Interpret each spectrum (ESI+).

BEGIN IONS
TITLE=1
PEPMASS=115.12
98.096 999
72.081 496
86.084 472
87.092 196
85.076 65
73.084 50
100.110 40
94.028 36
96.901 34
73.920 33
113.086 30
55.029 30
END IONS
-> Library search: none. Formula: undetermined. Retention time: 3176 s.

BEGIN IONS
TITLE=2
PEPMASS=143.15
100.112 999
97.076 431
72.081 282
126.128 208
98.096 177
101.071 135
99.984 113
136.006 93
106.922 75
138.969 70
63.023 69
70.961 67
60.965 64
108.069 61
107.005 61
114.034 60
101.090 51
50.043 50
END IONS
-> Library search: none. Formula: undetermined. Retention time: 3189 s.

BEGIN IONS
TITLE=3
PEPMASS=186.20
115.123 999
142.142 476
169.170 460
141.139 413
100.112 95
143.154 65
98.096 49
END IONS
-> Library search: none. Formula: undetermined. Retention time: 3179 s.

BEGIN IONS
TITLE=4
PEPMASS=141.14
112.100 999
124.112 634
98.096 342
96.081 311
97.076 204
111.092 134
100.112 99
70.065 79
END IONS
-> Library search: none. Formula: undetermined. Fragments with one fitting formula: 124.112 C8H14N+, 111.092 C6H11N2+, 100.112 C6H14N+, 98.096 C6H12N+, 97.076 C5H9N2+, 96.081 C6H10N+, 70.065 C4H8N+. Retention time: 3169 s.

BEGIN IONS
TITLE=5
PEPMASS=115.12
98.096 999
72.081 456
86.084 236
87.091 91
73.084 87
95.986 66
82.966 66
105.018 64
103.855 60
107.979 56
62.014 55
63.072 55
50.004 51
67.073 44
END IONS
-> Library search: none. Formula: undetermined. Retention time: 3111 s.

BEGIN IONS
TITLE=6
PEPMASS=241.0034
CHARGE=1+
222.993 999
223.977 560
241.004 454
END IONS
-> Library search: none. Formula: undetermined. Retention time: 3194 s.

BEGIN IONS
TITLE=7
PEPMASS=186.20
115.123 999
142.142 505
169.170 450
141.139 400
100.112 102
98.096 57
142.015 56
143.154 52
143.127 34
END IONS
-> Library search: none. Formula: undetermined. Retention time: 3079 s.

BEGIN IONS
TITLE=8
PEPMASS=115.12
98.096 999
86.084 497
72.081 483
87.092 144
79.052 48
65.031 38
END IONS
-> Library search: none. Formula: undetermined. Retention time: 3210 s.

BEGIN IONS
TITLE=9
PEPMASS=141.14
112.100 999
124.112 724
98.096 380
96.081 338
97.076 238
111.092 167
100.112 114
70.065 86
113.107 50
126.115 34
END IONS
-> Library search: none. Formula: undetermined. Fragments with one fitting formula: 124.112 C8H14N+, 113.107 C6H13N2+, 111.092 C6H11N2+, 100.112 C6H14N+, 98.096 C6H12N+, 97.076 C5H9N2+, 96.081 C6H10N+, 70.065 C4H8N+. Retention time: 3134 s.

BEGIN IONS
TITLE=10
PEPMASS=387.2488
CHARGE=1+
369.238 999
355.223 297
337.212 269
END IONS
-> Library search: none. Formula: undetermined. Retention time: 3067 s.

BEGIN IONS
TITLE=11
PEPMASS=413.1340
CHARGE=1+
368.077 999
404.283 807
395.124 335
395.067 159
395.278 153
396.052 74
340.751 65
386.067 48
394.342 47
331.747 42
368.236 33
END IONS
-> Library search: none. Formula: undetermined. Retention time: 3088 s.

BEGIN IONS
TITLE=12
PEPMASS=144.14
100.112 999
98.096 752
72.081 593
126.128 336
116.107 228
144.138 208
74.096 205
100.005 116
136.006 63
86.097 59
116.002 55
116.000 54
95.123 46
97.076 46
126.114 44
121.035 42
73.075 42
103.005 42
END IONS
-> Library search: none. Formula: undetermined. Fragments with one fitting formula: 126.128 C8H16N+, 100.112 C6H14N+, 98.096 C6H12N+, 86.097 C5H12N+, 74.096 C4H12N+, 72.081 C4H10N+. Retention time: 3089 s.

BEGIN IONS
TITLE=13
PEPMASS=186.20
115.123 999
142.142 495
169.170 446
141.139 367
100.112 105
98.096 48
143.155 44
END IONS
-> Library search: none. Formula: undetermined. Retention time: 3211 s.

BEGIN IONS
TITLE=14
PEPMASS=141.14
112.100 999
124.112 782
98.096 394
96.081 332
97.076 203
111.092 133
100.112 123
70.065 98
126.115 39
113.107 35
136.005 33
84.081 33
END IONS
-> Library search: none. Formula: undetermined. Fragments with one fitting formula: 124.112 C8H14N+, 111.092 C6H11N2+, 100.112 C6H14N+, 98.096 C6H12N+, 97.076 C5H9N2+, 96.081 C6H10N+, 70.065 C4H8N+. Retention time: 3035 s.

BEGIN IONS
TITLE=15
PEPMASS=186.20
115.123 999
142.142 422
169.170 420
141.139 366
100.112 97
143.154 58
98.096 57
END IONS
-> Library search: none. Formula: undetermined. Retention time: 3146 s.

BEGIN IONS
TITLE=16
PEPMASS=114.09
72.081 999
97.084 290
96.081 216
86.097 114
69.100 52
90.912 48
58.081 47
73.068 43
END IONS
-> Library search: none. Formula: undetermined. Fragments with one fitting formula: 96.081 C6H10N+, 86.097 C5H12N+, 72.081 C4H10N+. Retention time: 3211 s.

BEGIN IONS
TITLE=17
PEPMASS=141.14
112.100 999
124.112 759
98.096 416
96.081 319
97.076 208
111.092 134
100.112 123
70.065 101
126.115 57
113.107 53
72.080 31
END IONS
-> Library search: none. Formula: undetermined. Fragments with one fitting formula: 124.112 C8H14N+, 113.107 C6H13N2+, 111.092 C6H11N2+, 100.112 C6H14N+, 98.096 C6H12N+, 97.076 C5H9N2+, 96.081 C6H10N+, 70.065 C4H8N+. Retention time: 3068 s.

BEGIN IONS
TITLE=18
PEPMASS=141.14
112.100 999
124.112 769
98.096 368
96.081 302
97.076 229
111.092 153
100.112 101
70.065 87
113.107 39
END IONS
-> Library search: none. Formula: undetermined. Fragments with one fitting formula: 124.112 C8H14N+, 111.092 C6H11N2+, 100.112 C6H14N+, 98.096 C6H12N+, 97.076 C5H9N2+, 96.081 C6H10N+, 70.065 C4H8N+. Retention time: 3202 s.

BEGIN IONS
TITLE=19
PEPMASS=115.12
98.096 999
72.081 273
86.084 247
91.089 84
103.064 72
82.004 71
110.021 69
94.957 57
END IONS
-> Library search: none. Formula: undetermined. Retention time: 3079 s.

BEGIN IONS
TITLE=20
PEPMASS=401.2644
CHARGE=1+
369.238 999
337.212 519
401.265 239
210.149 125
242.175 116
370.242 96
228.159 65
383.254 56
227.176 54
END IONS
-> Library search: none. Formula: undetermined. Retention time: 3216 s.

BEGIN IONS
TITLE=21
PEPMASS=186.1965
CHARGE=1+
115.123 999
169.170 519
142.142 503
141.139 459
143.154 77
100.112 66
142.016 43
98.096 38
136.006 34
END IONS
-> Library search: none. Formula: undetermined. Fragments with one fitting formula: 169.170 C10H21N2+, 143.154 C8H19N2+, 141.139 C8H17N2+, 115.123 C6H15N2+, 100.112 C6H14N+. Retention time: 3113 s.

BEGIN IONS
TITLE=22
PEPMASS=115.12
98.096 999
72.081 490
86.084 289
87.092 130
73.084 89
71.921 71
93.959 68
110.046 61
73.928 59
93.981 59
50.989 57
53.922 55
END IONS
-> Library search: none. Formula: undetermined. Retention time: 3045 s.

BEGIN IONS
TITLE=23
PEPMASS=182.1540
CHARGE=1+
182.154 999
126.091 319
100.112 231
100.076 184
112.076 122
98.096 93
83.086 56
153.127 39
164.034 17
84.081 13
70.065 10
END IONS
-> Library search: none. Formula: undetermined. Fragments with one fitting formula: 100.112 C6H14N+, 98.096 C6H12N+, 83.086 C6H11+. Retention time: 3229 s.

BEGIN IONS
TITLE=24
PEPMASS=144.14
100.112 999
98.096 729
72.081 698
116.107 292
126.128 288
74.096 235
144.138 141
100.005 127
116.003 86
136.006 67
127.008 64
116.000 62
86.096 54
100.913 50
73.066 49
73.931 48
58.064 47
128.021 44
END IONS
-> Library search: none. Formula: undetermined. Fragments with one fitting formula: 126.128 C8H16N+, 100.112 C6H14N+, 98.096 C6H12N+, 86.096 C5H12N+, 74.096 C4H12N+, 72.081 C4H10N+. Retention time: 3155 s.

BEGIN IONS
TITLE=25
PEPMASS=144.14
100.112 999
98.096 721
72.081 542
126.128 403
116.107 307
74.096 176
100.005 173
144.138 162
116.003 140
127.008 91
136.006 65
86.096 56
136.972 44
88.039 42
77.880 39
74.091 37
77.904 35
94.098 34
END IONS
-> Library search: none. Formula: undetermined. Fragments with one fitting formula: 126.128 C8H16N+, 100.112 C6H14N+, 98.096 C6H12N+, 74.096 C4H12N+, 72.081 C4H10N+. Retention time: 3122 s.

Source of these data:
Source given for the study: environmental samples
Instrument: LTQ Orbitrap Velos Pro
Microcosm type: biotic
Material: stream water
Treatment: DBNPA biocide
Health: hydraulic fracturing unimpacted
Setting: West Elk stream
Time: day 7
Title: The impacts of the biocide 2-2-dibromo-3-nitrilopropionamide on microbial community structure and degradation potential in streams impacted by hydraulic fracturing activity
Tags: DBNPA, small molecule, bromine, stream water, fracking, metabolite
MassIVE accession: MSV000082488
